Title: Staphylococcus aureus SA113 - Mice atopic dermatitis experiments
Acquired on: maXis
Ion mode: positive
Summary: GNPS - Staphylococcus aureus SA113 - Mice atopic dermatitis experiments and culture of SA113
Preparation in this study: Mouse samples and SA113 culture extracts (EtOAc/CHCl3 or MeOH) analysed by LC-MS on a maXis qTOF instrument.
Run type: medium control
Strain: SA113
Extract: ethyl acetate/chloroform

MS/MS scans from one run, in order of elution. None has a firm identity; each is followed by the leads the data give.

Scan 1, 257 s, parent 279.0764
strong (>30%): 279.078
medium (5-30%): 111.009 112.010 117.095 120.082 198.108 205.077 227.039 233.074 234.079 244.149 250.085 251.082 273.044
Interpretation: Mass differences fit CO to 251.082, CH2O2 to 233.074, C2H2O3 to 205.077. Formula: undetermined. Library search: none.

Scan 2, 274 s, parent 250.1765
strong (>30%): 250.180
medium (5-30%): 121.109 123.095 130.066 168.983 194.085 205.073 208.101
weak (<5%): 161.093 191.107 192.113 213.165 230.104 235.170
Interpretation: Best ion formula, uncertain: C13H25NNaO2+. Another ion of the same compound would help confirm this.

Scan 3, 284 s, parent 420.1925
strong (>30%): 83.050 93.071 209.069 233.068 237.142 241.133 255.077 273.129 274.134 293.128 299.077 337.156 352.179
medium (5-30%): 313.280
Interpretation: Ranked ion formulas (unconfirmed): C21H27FN3O5+ (88% of fragment height). The first would be C21H26FN3O5 as [M+H]+. Under C21H27FN3O5+: fragments: 237.142 C13H18FN2O+, 83.050 C5H7O+. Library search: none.

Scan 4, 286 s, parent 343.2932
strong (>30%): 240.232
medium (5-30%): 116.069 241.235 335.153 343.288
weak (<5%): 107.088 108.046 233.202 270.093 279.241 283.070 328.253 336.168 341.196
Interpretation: Best ion formula, uncertain: C19H39N2O3+. Class: Carboxylic acids and derivatives. Confidence 0.89.
Peak formulas, by exact mass: m/z 116.069 C5H10NO2+ | m/z 240.232 C15H30NO+ (C4H9NO2 lost) | m/z 279.241 C17H31N2O+ (C2H8O2 lost)

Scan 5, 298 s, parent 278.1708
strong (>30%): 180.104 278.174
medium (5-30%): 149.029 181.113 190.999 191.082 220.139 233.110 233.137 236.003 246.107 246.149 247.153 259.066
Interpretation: Mass differences fit CH4O to 246.149. Ranked ion formulas (unconfirmed): C16H24NO3+ (27% of fragment height). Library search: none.

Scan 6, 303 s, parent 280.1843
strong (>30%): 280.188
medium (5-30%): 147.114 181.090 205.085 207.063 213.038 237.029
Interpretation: Ion formula C14H27NNaO3+; adduct and structure open. Another ion of the same compound would help confirm this.

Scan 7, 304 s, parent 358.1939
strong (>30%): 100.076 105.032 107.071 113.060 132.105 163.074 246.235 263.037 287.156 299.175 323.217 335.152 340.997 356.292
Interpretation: Ion formula C19H29NNaO4+; adduct and structure open. Another ion of the same compound would help confirm this.

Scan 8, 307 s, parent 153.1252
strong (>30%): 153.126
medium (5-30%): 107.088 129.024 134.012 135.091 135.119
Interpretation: Ion formula C10H17O+; adduct and structure open. This scan alone may not settle the call.

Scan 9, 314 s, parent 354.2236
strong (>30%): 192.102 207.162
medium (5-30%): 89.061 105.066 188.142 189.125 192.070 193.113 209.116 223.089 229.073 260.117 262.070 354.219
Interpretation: By mass alone: 89.061 C4H9O2+. Formula: undetermined. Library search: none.

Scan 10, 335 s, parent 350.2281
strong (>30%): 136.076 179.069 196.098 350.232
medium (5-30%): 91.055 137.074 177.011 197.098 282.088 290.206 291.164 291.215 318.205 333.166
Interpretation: Ion C20H32NO4+, likely [M+H]+ of C20H31NO4; structure open. Class: Carboxylic acids and derivatives. Confidence 0.82.
Candidates for C20H31NO4 [M+H]+, with the chance of each: 0.19 methyl 2-(decanoylamino)-3-(4-hydroxyphenyl)propanoate, CCCCCCCCCC(=O)NC(Cc1ccc(O)cc1)C(=O)OC (in silico) | 0.81 something else
Peak formulas, by exact mass: m/z 91.055 C7H7+ | m/z 136.076 C8H10NO+ | m/z 196.098 C10H14NO3+ (C10H18O lost) | m/z 318.205 C19H28NO3+ (CH4O lost) | m/z 350.232 C20H32NO4+ (precursor)

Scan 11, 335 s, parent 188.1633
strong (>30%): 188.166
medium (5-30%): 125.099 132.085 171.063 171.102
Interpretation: Best ion formula, uncertain: C10H22NO2+.

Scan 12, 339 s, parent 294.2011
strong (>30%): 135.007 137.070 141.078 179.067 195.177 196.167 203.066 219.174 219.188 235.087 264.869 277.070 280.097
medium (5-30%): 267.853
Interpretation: Ion formula C15H29NNaO3+; adduct and structure open. Another ion of the same compound would help confirm this.

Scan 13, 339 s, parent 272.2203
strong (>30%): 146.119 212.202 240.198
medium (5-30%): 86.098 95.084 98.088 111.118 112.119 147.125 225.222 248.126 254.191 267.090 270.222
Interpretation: Ion C15H30NO3+, likely [M+H]+ of C15H29NO3; structure open. Confidence 0.82.
Peak formulas, by exact mass: m/z 86.098 C5H12N+ (C10H18O3 lost) | m/z 95.084 C7H11+ (C8H19NO3 lost) | m/z 111.118 C8H15+ (C7H15NO3 lost) | m/z 146.119 C7H16NO2+ (C8H14O lost) | m/z 212.202 C13H26NO+ (C2H4O2 lost) | m/z 240.198 C14H26NO2+ (CH4O lost)

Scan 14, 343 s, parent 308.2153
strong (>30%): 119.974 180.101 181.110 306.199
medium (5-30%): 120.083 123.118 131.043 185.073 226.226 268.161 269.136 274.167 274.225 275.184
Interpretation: Ion formula C16H31NNaO3+; adduct and structure open. Another ion of the same compound would help confirm this.

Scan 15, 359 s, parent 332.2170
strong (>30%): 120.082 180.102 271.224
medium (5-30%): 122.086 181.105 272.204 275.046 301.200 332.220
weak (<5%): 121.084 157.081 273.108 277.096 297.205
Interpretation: Best ion formula, uncertain: C20H30NO3+. This scan alone may not settle the call. Confidence 0.75.
Peak formulas, by exact mass: m/z 120.082 C8H10N+ | m/z 180.102 C10H14NO2+ (C10H16O lost) | m/z 332.220 C20H30NO3+ (precursor)
